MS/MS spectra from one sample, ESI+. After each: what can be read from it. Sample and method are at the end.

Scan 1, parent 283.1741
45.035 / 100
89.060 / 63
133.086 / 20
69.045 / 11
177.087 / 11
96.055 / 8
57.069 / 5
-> The ion is C12H27O7+. A better scan would help confirm this. Retention 51.1 min.

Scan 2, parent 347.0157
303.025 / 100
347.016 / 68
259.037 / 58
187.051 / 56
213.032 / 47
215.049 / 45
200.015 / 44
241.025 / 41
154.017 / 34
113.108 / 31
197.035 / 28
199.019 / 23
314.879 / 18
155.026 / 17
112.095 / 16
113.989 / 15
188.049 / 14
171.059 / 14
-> Losses from the precursor: CO2 to 303.025. By mass alone: 113.108 C6H13N2+. Retention 52.6 min.

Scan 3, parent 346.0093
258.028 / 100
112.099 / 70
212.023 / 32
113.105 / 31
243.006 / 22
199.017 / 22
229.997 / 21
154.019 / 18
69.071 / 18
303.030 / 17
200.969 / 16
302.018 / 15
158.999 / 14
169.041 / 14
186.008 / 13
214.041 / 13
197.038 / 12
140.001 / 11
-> Losses from the precursor: CO2 to 302.018. By mass alone: 69.071 C5H9+. Retention 51.6 min.

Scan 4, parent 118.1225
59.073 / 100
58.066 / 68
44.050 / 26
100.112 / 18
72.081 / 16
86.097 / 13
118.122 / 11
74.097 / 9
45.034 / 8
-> [M+H]+ of C6H15NO, probably N,N-Diethylethanolamine, CCN(CC)CCO. Class: Organonitrogen compounds. Retention 50.7 min.
Fragment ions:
- 118.122 precursor
- 100.112 C6H14N+ (loss of H2O)
- 86.097 C5H12N+ (loss of CH4O)
- 74.097 C4H12N+ (loss of C2H4O)
- 72.081 C4H10N+ (loss of C2H6O)
- 58.066 C3H8N+ (loss of C3H8O)
- 45.034 C2H5O+ (loss of C4H11N)
- 44.050 C2H6N+ (loss of C4H10O)
Ranked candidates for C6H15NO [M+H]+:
- 0.80 N,N-Diethylethanolamine, CCN(CC)CCO
- 0.20 other

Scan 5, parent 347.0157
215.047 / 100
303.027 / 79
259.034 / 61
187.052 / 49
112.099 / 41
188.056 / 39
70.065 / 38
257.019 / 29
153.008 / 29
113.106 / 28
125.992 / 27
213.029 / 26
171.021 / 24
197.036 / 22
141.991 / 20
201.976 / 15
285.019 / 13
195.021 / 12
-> Losses from the precursor: CO2 to 303.027. By mass alone: 113.106 C6H13N2+, 70.065 C4H8N+. Commonly read as 70.065 (proline immonium), though other structures fit. Retention 51.0 min.

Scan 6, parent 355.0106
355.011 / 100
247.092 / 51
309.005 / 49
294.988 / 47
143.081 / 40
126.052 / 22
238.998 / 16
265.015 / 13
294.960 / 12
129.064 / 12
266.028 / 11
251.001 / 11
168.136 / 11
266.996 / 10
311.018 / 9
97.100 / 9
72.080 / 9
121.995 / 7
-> Losses from the precursor: CH2O2 to 309.005. By mass alone: 97.100 C7H13+, 72.080 C4H10N+. Retention 52.5 min.

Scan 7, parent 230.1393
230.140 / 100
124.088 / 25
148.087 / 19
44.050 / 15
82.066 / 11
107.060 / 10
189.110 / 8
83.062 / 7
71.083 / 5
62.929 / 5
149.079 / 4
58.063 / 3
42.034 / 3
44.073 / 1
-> The ion is C12H16N5+. Class: Diazines. A better scan would help confirm this. Retention 52.6 min.
Fragment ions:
- 230.140 precursor
- 148.087 C8H10N3+ (loss of C4H6N2)
- 107.060 C6H7N2+
- 82.066 C5H8N+
- 44.050 C2H6N+
- 42.034 C2H4N+

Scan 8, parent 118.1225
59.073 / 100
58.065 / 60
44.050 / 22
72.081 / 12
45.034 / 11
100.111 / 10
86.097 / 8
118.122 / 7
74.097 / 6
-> [M+H]+ of C6H15NO, probably N,N-Diethylethanolamine, CCN(CC)CCO. Retention 52.3 min.
Fragment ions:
- 118.122 precursor
- 100.111 C6H14N+ (loss of H2O)
- 74.097 C4H12N+ (loss of C2H4O)
- 72.081 C4H10N+ (loss of C2H6O)
- 58.065 C3H8N+ (loss of C3H8O)
- 45.034 C2H5O+ (loss of C4H11N)
- 44.050 C2H6N+ (loss of C4H10O)
Ranked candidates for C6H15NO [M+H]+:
- 0.80 N,N-Diethylethanolamine, CCN(CC)CCO
- 0.20 other

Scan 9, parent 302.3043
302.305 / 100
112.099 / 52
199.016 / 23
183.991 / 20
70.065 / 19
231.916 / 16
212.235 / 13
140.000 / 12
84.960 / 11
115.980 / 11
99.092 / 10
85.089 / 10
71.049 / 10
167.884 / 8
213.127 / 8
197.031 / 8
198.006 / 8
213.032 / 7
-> Best ion formula, uncertain: C18H40NO2+. Some main peaks are unassigned, so the spectrum may be mixed. Retention 51.0 min.

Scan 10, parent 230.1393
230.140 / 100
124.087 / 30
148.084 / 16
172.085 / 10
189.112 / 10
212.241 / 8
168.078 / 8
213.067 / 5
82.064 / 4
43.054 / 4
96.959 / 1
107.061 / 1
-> The ion is C12H16N5+. A better scan would help confirm this. Retention 52.1 min.

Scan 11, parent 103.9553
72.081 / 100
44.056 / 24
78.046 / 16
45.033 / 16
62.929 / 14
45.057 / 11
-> Not annotated. Retention 51.8 min.

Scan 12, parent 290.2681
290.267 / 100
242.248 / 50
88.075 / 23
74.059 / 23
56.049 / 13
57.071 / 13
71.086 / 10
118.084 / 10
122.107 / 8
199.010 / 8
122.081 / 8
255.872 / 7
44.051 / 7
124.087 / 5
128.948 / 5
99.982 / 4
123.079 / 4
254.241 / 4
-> [M+H]+ of C16H35NO3; a weak lead is N,N-bis(2-hydroxyethyl)dodecan-1-amine oxide, CCCCCCCCCCCC[N+]([O-])(CCO)CCO or something close to it. Class: Organonitrogen compounds. A better scan would help confirm this. Retention 52.4 min.
Fragment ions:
- 290.267 precursor
- 242.248 C15H32NO+ (loss of CH4O2)
- 122.081 C4H12NO3+
- 88.075 C4H10NO+
- 74.059 C3H8NO+
- 71.086 C5H11+
- 56.049 C3H6N+
Ranked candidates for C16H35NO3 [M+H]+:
- 0.63 N,N-bis(2-hydroxyethyl)dodecan-1-amine oxide, CCCCCCCCCCCC[N+]([O-])(CCO)CCO
- 0.37 other

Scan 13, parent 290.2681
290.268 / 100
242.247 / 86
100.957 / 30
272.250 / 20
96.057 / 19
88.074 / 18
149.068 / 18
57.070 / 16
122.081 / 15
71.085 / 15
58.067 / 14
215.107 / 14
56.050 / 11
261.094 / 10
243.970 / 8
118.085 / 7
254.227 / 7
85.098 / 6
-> Best ion formula, uncertain: C16H36NO3+. Retention 51.4 min.
Fragment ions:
- 290.268 precursor
- 242.247 C15H32NO+ (loss of CH4O2)
- 122.081 C4H12NO3+
- 71.085 C5H11+
- 57.070 C4H9+
- 56.050 C3H6N+
Ranked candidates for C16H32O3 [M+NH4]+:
- 0.11 hydroxyhexadecanoate, CCCCCCCCCCCCCCC(O)C(=O)O
- 0.89 other

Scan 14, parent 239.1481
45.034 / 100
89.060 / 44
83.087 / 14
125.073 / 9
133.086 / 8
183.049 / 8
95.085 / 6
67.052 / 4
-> [M+H]+ of C10H22O6; probably pentaethylene glycol, OCCOCCOCCOCCOCCO or a near isomer. Retention 52.5 min.
Fragment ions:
- 133.086 C6H13O3+
- 95.085 C7H11+
- 89.060 C4H9O2+
- 45.034 C2H5O+
Ranked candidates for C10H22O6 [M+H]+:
- 0.37 pentaethylene glycol, OCCOCCOCCOCCOCCO
- 0.63 other

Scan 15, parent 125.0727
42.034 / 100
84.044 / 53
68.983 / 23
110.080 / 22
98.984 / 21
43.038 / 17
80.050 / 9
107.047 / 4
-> By mass alone: 80.050 C5H6N+, 42.034 C2H4N+. Retention 51.4 min.

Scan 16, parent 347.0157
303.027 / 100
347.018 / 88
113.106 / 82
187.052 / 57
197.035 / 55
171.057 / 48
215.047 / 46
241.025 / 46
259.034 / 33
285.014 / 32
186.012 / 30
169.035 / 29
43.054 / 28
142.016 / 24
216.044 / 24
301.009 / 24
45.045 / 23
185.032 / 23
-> Losses from the precursor: CO2 to 303.027, CH2O2 to 301.009. By mass alone: 113.106 C6H13N2+, 43.054 C3H7+. Retention 51.6 min.

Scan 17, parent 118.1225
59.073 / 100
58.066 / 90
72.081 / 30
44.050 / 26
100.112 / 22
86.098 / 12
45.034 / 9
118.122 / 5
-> [M+H]+ of C6H15NO, probably N,N-Diethylethanolamine, CCN(CC)CCO. Retention 51.8 min.
Fragment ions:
- 118.122 precursor
- 100.112 C6H14N+ (loss of H2O)
- 72.081 C4H10N+ (loss of C2H6O)
- 58.066 C3H8N+ (loss of C3H8O)
- 45.034 C2H5O+ (loss of C4H11N)
- 44.050 C2H6N+ (loss of C4H10O)
Ranked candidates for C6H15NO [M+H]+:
- 0.80 N,N-Diethylethanolamine, CCN(CC)CCO
- 0.20 other

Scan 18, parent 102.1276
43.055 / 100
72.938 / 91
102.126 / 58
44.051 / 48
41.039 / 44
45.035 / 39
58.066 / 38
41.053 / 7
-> Losses from the precursor: C3H9N to 43.055. By mass alone: 58.066 C3H8N+, 43.055 C3H7+. Retention 51.0 min.

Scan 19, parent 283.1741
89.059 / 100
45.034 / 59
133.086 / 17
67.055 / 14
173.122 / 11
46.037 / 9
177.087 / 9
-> [M+H]+ of C12H26O7; best candidate, uncertain: Hexaethylene glycol, OCCOCCOCCOCCOCCOCCO. Class: Organooxygen compounds. Retention 52.2 min.
Fragment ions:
- 133.086 C6H13O3+
- 89.059 C4H9O2+
- 67.055 C5H7+
- 45.034 C2H5O+
Ranked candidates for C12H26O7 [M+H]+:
- 0.67 Hexaethylene glycol, OCCOCCOCCOCCOCCOCCO
- 0.33 other

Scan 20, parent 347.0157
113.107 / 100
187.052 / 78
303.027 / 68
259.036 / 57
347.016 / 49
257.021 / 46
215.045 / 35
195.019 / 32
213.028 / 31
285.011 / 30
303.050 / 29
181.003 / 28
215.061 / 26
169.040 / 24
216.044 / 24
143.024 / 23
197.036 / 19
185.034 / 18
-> Losses from the precursor: CO2 to 303.027. By mass alone: 113.107 C6H13N2+. Retention 52.1 min.

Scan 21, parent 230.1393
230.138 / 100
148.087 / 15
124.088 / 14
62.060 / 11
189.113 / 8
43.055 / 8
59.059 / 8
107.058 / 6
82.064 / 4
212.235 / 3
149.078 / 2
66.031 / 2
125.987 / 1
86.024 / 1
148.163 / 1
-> By mass alone: 62.060 C2H8NO+, 43.055 C3H7+. Retention 51.0 min.

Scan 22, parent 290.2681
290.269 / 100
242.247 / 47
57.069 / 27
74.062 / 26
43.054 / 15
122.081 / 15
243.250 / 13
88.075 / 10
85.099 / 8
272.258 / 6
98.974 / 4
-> Ion C16H36NO3+, likely [M+H]+ of C16H35NO3; structure open. Class: Organonitrogen compounds. Retention 51.9 min.
Fragment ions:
- 290.269 precursor
- 272.258 C16H34NO2+ (loss of H2O)
- 242.247 C15H32NO+ (loss of CH4O2)
- 122.081 C4H12NO3+
- 88.075 C4H10NO+
- 57.069 C4H9+
- 43.054 C3H7+
Ranked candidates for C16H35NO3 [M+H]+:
- 0.38 N,N-bis(2-hydroxyethyl)dodecan-1-amine oxide, CCCCCCCCCCCC[N+]([O-])(CCO)CCO
- 0.62 other

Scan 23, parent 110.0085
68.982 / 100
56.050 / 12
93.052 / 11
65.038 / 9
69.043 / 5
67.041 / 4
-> Best ion formula, uncertain: CH4NO5+. A better scan would help confirm this. Some main peaks are unassigned, so the spectrum may be mixed. Retention 50.8 min.

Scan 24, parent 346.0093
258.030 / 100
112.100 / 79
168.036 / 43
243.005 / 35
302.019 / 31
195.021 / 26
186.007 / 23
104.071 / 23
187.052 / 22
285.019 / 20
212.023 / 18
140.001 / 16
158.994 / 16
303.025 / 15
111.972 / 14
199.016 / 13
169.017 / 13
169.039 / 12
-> Losses from the precursor: CO2 to 302.019. By mass alone: 104.071 C4H10NO2+. Retention 50.8 min.

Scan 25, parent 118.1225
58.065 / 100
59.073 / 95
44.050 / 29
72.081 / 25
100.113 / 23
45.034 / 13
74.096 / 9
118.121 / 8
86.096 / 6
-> [M+H]+ of C6H15NO, probably N,N-Diethylethanolamine, CCN(CC)CCO. Retention 51.3 min.
Fragment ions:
- 100.113 C6H14N+ (loss of H2O)
- 86.096 C5H12N+ (loss of CH4O)
- 74.096 C4H12N+ (loss of C2H4O)
- 72.081 C4H10N+ (loss of C2H6O)
- 58.065 C3H8N+ (loss of C3H8O)
- 45.034 C2H5O+ (loss of C4H11N)
- 44.050 C2H6N+ (loss of C4H10O)
Ranked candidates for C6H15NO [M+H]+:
- 0.80 N,N-Diethylethanolamine, CCN(CC)CCO
- 0.20 other

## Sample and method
Organism: Homo sapiens
Instrument: 6545 Q-TOF LC/MS
Dose: 2 uL injection
Data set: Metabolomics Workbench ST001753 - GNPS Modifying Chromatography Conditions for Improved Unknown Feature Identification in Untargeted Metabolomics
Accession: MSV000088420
